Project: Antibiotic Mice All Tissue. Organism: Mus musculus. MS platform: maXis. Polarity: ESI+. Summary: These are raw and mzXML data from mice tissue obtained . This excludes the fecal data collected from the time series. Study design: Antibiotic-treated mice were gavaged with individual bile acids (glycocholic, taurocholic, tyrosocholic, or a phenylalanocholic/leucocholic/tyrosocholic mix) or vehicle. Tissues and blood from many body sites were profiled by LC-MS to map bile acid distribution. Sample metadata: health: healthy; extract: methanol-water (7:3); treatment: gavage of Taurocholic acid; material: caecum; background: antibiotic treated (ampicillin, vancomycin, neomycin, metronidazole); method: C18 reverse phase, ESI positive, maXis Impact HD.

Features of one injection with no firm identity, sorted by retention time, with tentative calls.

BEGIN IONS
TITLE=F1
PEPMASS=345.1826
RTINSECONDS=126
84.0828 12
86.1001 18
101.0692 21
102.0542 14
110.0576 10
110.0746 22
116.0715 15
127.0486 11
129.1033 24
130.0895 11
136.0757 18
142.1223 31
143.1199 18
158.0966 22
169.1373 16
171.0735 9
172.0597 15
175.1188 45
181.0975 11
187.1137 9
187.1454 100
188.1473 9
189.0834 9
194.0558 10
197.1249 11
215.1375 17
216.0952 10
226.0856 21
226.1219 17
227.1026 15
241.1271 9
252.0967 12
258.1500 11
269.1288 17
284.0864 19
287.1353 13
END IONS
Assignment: By mass alone: 158.0966 C11H12N+, 116.0715 C5H10NO2+, 102.0542 C4H8NO2+.

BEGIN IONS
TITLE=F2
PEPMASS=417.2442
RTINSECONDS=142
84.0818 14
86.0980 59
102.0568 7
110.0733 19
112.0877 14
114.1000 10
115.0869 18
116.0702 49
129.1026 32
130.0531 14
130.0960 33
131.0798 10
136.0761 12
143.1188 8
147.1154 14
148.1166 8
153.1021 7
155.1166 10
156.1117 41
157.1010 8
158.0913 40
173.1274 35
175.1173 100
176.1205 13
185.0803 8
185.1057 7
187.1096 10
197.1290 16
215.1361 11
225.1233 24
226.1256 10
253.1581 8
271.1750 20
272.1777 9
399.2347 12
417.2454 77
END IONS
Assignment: Ion C17H33N6O6+, likely [M+H]+ of C17H32N6O6; structure open. Confidence 0.89.
Assigned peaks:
  84.0818: C5H10N+
  115.0869: C5H11N2O+
  116.0702: C5H10NO2+
  129.1026: C6H13N2O+
  130.0531: C8H6N2+•
  136.0761: C8H10NO+
  143.1188: C7H15N2O+
  147.1154: C11H15+
  153.1021: C8H13N2O+
  155.1166: C8H15N2O+
  157.1010: C12H13+
  158.0913: C6H12N3O2+
  173.1274: C8H17N2O2+
  175.1173: C6H15N4O2+
  185.0803: C9H13O4+
  185.1057: C12H13N2+
  187.1096: C11H13N3+•
  197.1290: C10H17N2O2+
  225.1233: C11H17N2O3+
  271.1750: C12H23N4O3+
  399.2347: C17H31N6O5+ (loss of H2O)
  417.2454: precursor

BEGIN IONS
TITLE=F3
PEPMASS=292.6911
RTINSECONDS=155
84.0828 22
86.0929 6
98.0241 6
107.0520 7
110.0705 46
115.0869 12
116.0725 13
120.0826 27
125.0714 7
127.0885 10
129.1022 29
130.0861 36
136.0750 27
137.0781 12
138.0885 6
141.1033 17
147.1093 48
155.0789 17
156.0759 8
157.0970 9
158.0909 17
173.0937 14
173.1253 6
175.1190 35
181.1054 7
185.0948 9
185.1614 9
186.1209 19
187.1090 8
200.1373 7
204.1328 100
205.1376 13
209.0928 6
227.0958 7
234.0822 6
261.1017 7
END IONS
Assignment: Not annotated.

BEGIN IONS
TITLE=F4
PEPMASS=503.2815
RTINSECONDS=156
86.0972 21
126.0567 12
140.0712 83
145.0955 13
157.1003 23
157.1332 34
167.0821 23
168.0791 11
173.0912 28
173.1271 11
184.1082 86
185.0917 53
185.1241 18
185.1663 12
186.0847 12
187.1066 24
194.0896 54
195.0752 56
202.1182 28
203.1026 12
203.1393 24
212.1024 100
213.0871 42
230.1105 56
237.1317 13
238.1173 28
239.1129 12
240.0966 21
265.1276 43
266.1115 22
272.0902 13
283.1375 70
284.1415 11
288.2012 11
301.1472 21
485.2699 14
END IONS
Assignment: Ion C21H39N6O8+, likely [M+H]+ of C21H38N6O8; structure open. Confidence 0.84.
Chance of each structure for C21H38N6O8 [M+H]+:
  CC(C)CC(NC(=O)C(C)NC(=O)C(NC(=O)C(N)CCC(N)=O)C(C)O)C(=O)NC(C)C(=O)O (in silico) (0.13)
  something else (0.87)
Assigned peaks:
  86.0972: C5H12N+
  140.0712: C7H10NO2+
  157.1003: C12H13+
  157.1332: C8H17N2O+
  167.0821: C8H11N2O2+
  173.0912: C7H13N2O3+
  173.1271: C8H17N2O2+
  184.1082: C8H14N3O2+
  185.0917: C8H13N2O3+
  187.1066: C8H15N2O3+
  195.0752: C9H11N2O3+
  202.1182: C8H16N3O3+
  203.1393: C9H19N2O3+
  212.1024: C9H14N3O3+
  238.1173: C11H16N3O3+
  240.0966: C10H14N3O4+
  272.0902: C15H14NO4+
  288.2012: C12H26N5O3+
  301.1472: C7H21N6O7+
  485.2699: C21H37N6O7+ (loss of H2O)

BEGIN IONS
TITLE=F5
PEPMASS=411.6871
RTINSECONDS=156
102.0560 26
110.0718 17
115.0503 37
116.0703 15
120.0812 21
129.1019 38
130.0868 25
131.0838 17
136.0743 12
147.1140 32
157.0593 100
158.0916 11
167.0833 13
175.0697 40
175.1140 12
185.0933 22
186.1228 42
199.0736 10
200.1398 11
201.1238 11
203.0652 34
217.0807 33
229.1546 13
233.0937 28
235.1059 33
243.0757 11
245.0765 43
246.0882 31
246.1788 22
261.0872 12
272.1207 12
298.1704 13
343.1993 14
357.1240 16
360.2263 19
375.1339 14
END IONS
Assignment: By mass alone: 130.0868 C6H12NO2+, 116.0703 C5H10NO2+, 102.0560 C4H8NO2+.

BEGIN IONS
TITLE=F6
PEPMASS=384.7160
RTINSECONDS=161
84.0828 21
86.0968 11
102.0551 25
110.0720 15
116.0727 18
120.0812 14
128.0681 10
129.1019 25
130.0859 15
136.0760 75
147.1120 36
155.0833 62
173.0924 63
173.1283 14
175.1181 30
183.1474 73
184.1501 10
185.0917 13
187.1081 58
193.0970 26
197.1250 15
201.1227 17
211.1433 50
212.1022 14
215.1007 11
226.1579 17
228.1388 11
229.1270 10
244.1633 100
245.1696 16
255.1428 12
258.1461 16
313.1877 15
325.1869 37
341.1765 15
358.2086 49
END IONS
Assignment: By mass alone: 147.1120 C6H15N2O2+, 136.0760 C8H10NO+, 102.0551 C4H8NO2+, 86.0968 C5H12N+. Possible markers: 136.0760 (tyrosine immonium).

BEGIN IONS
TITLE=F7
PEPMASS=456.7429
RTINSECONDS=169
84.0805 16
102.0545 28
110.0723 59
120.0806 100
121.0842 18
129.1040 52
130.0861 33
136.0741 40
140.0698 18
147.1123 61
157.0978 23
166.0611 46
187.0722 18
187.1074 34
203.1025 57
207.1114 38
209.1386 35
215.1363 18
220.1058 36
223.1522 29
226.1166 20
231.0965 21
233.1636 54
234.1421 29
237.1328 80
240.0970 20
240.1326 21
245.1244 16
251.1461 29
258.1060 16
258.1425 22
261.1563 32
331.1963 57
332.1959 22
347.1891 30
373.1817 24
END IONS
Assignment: By mass alone: 102.0545 C4H8NO2+, 84.0805 C5H10N+. Possible markers: 84.0805 (lysine or pipecolate immonium).

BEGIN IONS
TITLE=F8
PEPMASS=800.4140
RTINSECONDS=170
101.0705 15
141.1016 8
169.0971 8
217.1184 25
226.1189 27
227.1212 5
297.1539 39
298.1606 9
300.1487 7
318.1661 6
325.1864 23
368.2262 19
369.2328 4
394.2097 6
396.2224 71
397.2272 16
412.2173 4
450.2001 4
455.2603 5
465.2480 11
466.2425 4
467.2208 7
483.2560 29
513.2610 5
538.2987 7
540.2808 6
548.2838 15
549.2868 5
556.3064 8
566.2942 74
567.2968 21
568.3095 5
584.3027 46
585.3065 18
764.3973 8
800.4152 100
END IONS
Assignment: Best ion formula, uncertain: C34H58N9O13+. Confidence 0.69.
Assigned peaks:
  101.0705: C4H9N2O+
  141.1016: C7H13N2O+
  169.0971: C8H13N2O2+
  226.1189: C10H16N3O3+
  764.3973: C34H54N9O11+ (loss of 2 H2O)
  800.4152: precursor

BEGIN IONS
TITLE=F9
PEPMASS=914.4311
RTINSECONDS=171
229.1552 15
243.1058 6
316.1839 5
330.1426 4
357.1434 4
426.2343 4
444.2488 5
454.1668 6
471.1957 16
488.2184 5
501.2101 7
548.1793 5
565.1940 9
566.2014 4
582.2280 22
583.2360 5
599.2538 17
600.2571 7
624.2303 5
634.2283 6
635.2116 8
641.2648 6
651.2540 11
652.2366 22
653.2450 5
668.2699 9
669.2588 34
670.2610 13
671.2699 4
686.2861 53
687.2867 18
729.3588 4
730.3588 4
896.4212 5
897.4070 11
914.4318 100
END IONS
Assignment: Precursor loses NH3 to 897.4070, H2O to 896.4212.

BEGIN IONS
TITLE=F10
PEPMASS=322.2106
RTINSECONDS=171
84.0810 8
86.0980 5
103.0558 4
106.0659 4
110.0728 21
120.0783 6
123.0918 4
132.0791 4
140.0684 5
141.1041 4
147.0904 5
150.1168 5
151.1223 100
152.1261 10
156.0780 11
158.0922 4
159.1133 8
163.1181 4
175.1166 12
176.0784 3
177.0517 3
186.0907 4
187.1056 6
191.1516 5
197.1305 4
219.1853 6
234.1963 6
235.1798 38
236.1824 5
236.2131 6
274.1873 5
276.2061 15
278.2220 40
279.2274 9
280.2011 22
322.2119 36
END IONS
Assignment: Ion C17H28N3O3+, likely [M+H]+ of C17H27N3O3; structure open. This scan alone may not settle the call. Confidence 0.73.
Assigned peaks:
  84.0810: C5H10N+
  147.0904: C9H11N2+
  151.1223: C9H15N2+
  158.0922: C6H12N3O2+
  159.1133: C7H15N2O2+
  219.1853: C14H23N2+
  234.1963: C14H24N3+ (loss of C3H4O3)
  235.1798: C14H23N2O+ (loss of C3H5NO2)
  276.2061: C16H26N3O+ (loss of CH2O2)
  278.2220: C16H28N3O+ (loss of CO2)
  280.2011: C15H26N3O2+ (loss of C2H2O)
  322.2119: precursor

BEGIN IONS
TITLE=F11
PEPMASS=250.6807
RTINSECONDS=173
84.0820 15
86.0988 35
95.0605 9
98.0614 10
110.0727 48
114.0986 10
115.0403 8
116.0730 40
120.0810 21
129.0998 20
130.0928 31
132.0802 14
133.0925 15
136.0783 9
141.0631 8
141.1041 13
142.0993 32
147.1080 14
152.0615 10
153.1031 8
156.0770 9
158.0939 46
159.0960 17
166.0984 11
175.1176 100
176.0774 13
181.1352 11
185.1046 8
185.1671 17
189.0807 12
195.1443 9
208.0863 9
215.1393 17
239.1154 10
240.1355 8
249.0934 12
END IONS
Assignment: Unknown.

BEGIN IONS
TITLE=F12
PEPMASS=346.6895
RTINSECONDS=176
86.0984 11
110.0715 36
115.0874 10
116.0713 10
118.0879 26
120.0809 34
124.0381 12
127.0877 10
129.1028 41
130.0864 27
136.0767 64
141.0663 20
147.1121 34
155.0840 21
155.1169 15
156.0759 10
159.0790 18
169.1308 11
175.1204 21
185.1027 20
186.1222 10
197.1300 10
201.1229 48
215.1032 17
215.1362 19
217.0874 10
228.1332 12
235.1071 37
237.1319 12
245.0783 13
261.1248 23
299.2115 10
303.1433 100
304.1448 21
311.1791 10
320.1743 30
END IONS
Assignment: By mass alone: 129.1028 C6H13N2O+, 116.0713 C5H10NO2+, 115.0874 C5H11N2O+.

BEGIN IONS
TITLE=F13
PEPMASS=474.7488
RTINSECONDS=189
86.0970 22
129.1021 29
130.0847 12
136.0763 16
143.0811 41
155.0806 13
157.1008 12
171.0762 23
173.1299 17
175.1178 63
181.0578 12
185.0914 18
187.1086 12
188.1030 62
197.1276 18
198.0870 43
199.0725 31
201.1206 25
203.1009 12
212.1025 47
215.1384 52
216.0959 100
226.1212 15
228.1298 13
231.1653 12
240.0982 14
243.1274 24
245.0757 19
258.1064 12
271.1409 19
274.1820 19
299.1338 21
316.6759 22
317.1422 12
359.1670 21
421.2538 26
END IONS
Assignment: By mass alone: 157.1008 C12H13+, 136.0763 C8H10NO+, 86.0970 C5H12N+. Possible markers: 136.0763 (tyrosine immonium), 86.0970 (leucine or isoleucine immonium).

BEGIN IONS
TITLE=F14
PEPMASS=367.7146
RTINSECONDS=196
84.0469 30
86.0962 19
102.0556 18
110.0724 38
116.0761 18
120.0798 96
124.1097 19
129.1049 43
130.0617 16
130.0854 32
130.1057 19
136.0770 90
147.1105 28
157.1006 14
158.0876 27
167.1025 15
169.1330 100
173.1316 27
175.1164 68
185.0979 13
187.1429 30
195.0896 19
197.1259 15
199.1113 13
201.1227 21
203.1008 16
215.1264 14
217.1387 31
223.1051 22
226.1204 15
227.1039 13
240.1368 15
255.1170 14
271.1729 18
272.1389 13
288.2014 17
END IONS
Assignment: By mass alone: 157.1006 C12H13+, 102.0556 C4H8NO2+, 86.0962 C5H12N+. Possible markers: 86.0962 (leucine or isoleucine immonium).

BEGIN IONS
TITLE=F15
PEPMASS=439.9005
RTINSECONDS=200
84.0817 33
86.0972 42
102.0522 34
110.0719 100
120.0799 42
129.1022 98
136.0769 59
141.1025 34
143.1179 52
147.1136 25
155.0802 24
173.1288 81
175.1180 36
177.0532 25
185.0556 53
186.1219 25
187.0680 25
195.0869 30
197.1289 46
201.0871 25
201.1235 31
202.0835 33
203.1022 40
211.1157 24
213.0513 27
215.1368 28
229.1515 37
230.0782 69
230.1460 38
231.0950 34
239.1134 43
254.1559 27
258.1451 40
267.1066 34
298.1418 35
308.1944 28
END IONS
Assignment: By mass alone: 141.1025 C7H13N2O+, 86.0972 C5H12N+, 84.0817 C5H10N+. Possible markers: 86.0972 (leucine or isoleucine immonium), 84.0817 (lysine or pipecolate immonium).

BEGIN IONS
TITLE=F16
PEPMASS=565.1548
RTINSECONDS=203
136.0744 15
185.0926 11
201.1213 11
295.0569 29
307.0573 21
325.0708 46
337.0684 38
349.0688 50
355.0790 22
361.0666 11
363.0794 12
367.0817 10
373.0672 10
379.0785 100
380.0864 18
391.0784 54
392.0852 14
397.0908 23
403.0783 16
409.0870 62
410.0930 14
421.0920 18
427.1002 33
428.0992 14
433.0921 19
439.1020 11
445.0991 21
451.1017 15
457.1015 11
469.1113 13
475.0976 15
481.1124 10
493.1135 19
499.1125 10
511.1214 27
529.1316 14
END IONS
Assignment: Composition C26H29O14+; not identified further.
